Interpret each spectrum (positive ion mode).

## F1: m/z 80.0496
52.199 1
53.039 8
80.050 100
The ion is C5H6N+. This scan alone may not settle the call. Confidence 0.96. tR 7.9 min. Collision energy 35.
Assigned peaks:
  m/z 53.039 C4H5+ loss of HCN
  m/z 80.050 precursor

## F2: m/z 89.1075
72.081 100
Likely formula C4H12N2 ([M+H]+, ion C4H13N2+). This scan alone may not settle the call. Confidence 0.80. tR 8.0 min. Collision energy 35.
Chance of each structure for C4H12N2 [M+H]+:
  Putrescine, NCCCCN 14%
  1,1-Dimethylethylenediamine, CN(C)CCN 5%
  3-aminopropyl(methanidyl)azanium, [CH2-][NH2+]CCCN 4%
  N-Ethylethylenediamine, CCNCCN 4%
  something else 73%
Assigned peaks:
  m/z 72.081 C4H10N+ loss of NH3

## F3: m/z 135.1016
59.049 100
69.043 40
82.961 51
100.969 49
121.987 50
Likely formula C6H14O3 ([M+H]+, ion C6H15O3+). Much of the strong signal is not assigned to this ion. tR 8.0 min. Collision energy 35.

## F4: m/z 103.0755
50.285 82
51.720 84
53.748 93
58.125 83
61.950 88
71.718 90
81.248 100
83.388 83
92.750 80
The ion is C5H11O2+. This scan alone may not settle the call. Much of the strong signal is not assigned to this ion. tR 8.0 min. Collision energy 35.

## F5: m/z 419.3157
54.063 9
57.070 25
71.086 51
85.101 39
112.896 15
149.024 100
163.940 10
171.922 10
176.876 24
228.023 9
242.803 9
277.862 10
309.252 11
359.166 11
Likely formula C26H42O4 ([M+H]+, ion C26H43O4+). This scan alone may not settle the call. Confidence 0.93. tR 8.0 min. Collision energy 35.
Chance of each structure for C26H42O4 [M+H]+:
  Diisononyl phthalate, CC(C)CCCCCCOC(=O)c1ccccc1C(=O)OCCCCCCC(C)C 30%
  Bis(3,5,5-trimethylhexyl) phthalate, CC(CCOC(=O)c1ccccc1C(=O)OCCC(C)CC(C)(C)C)CC(C)(C)C 6%
  Dinonyl phthalate, CCCCCCCCCOC(=O)c1ccccc1C(=O)OCCCCCCCCC 3%
  Octyl decyl phthalate, CCCCCCCCCCOC(=O)c1ccccc1C(=O)OCCCCCCCC 3%
  something else 58%
Assigned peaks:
  m/z 57.070 C4H9+
  m/z 71.086 C5H11+
  m/z 85.101 C6H13+
  m/z 149.024 C8H5O3+

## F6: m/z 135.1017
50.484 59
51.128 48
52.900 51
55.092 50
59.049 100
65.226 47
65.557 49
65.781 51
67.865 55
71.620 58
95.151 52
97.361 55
The ion is C6H15O3+. This scan alone may not settle the call. Much of the strong signal is not assigned to this ion. tR 8.1 min. Collision energy 35.

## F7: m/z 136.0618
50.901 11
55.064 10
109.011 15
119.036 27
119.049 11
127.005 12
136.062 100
The ion is C5H6N5+. tR 8.1 min. Collision energy 35.

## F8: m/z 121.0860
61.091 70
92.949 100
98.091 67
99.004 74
Ion formula probably C5H13O3+. Much of the strong signal is not assigned to this ion. tR 8.0 min. Collision energy 35.

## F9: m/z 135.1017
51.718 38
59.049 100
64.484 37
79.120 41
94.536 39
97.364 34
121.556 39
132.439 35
The ion is C6H15O3+. This scan alone may not settle the call. Much of the strong signal is not assigned to this ion. tR 7.9 min. Collision energy 35.

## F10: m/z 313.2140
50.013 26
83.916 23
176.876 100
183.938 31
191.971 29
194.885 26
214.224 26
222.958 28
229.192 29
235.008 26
The ion is C16H34KO3+. Another ion of the same compound would help confirm this. Much of the strong signal is not assigned to this ion. tR 8.0 min. Collision energy 35.

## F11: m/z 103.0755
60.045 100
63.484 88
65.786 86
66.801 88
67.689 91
The ion is C5H11O2+. This scan alone may not settle the call. Much of the strong signal is not assigned to this ion. tR 8.0 min. Collision energy 35.

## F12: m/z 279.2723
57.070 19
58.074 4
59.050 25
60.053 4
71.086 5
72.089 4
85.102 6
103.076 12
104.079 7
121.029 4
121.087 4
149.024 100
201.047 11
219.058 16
The ion is C15H36NO3+. What was isolated is the M+1 isotope of that ion. The spectrum may be mixed. tR 8.1 min. Collision energy 35.

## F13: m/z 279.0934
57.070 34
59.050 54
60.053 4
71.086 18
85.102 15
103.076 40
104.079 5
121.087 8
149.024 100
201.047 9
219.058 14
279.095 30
Ion formula probably C18H16OP+. Much of the strong signal is not assigned to this ion. The spectrum may be mixed. tR 8.1 min. Collision energy 35.

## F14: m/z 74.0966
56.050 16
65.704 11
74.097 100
The ion is C4H12N+. This scan alone may not settle the call. tR 8.0 min. Collision energy 35.

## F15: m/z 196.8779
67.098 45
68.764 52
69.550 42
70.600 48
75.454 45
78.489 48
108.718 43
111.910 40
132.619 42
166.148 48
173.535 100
Reads as inorganic or metal-containing ion. This scan alone may not settle the call. Confidence 0.78. tR 8.0 min. Collision energy 35.

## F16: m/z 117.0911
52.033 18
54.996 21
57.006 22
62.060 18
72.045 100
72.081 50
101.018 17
Likely formula C6H12O2 ([M+H]+, ion C6H13O2+). Much of the strong signal is not assigned to this ion. tR 7.9 min. Collision energy 35.

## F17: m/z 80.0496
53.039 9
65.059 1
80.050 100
The ion is C5H6N+. This scan alone may not settle the call. Confidence 0.98. tR 8.0 min. Collision energy 35.
Assigned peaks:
  m/z 53.039 C4H5+ loss of HCN
  m/z 80.050 precursor

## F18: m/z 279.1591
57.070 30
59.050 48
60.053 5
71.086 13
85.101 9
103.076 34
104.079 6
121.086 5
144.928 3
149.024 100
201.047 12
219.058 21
Likely formula C16H22O4 ([M+H]+, ion C16H23O4+). Confidence 0.81. The spectrum may be mixed. tR 8.1 min. Collision energy 35.
Chance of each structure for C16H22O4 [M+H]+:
  Octyl hydrogen phthalate, CCCCCCCCOC(=O)c1ccccc1C(=O)O 16%
  Diisobutyl phthalate, CC(C)COC(=O)c1ccccc1C(=O)OCC(C)C 7%
  Dibutyl phthalate, CCCCOC(=O)c1ccccc1C(=O)OCCCC 5%
  something else 72%
Assigned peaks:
  m/z 57.070 C4H9+
  m/z 59.050 C3H7O+
  m/z 71.086 C5H11+
  m/z 85.101 C6H13+ loss of C10H10O4
  m/z 103.076 C5H11O2+ loss of C11H12O2
  m/z 121.086 C5H13O3+ loss of C11H10O
  m/z 149.024 C8H5O3+ loss of C8H18O

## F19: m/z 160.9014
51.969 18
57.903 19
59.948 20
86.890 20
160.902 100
Reads as inorganic or metal-containing ion. Confidence 0.65. tR 8.0 min. Collision energy 35.

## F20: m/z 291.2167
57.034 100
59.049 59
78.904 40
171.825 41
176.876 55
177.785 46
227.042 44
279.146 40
Ion formula probably C15H31O5+. Much of the strong signal is not assigned to this ion. tR 8.1 min. Collision energy 35.

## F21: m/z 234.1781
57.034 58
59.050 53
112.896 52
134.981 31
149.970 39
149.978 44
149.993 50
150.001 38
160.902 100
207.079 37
The ion is C12H25O4+. What was isolated is the M+1 isotope of that ion. The spectrum may be mixed. tR 8.0 min. Collision energy 35.

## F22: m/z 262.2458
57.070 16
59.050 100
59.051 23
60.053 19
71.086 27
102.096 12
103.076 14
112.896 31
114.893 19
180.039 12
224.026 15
Likely formula C15H32O3 ([M+H]+, ion C15H33O3+). What was isolated is the M+1 isotope of that ion. Confidence 0.90. tR 8.1 min. Collision energy 35.

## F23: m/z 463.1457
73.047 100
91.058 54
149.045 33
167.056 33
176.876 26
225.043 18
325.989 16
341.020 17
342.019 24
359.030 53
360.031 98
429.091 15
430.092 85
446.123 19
Reads as siloxane background ion. Confidence 0.95. tR 8.1 min. Collision energy 35.

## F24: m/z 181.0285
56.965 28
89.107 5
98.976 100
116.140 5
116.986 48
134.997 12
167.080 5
Reads as inorganic or metal-containing ion. Confidence 0.80. tR 7.9 min. Collision energy 35.

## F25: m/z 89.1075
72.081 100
Likely formula C4H12N2 ([M+H]+, ion C4H13N2+). This scan alone may not settle the call. Confidence 0.78. tR 8.1 min. Collision energy 35.
Chance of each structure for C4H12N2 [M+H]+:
  Putrescine, NCCCCN 33%
  3-aminopropyl(methanidyl)azanium, [CH2-][NH2+]CCCN 4%
  1-N'-ethylethane-1,1-diamine, CCNC(C)N 3%
  something else 60%
Assigned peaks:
  m/z 72.081 C4H10N+ loss of NH3

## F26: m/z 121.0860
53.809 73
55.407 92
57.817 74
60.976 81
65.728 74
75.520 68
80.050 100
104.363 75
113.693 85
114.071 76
Ion formula probably C5H13O3+. Much of the strong signal is not assigned to this ion. tR 8.1 min. Collision energy 35.

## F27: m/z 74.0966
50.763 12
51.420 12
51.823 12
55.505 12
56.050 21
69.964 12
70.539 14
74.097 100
The ion is C4H12N+. This scan alone may not settle the call. tR 8.1 min. Collision energy 35.

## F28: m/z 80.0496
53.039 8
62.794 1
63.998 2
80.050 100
The ion is C5H6N+. Confidence 1.00. tR 8.1 min. Collision energy 35.
Assigned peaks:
  m/z 53.039 C4H5+ loss of HCN
  m/z 80.050 precursor

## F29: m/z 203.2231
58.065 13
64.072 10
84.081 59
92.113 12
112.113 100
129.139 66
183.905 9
[M+H]+ of C10H26N4: Spermine, NCCCNCCCCNCCCN. Class: Organonitrogen compounds. Confidence 0.91. tR 8.1 min. Collision energy 35.
Chance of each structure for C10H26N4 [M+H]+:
  Spermine, NCCCNCCCCNCCCN 91%
  something else 9%
Assigned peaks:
  m/z 58.065 C3H8N+ loss of C7H19N3
  m/z 84.081 C5H10N+ loss of C5H17N3
  m/z 129.139 C7H17N2+ (piece *CCCCNCCCN)

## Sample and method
Organism: Vibrio cholerae
Mass spectrometer: Thermo Fusion Orbitrap
Method: hilic pos
Material: bacterial cells
Strain: N16961 background
Sample: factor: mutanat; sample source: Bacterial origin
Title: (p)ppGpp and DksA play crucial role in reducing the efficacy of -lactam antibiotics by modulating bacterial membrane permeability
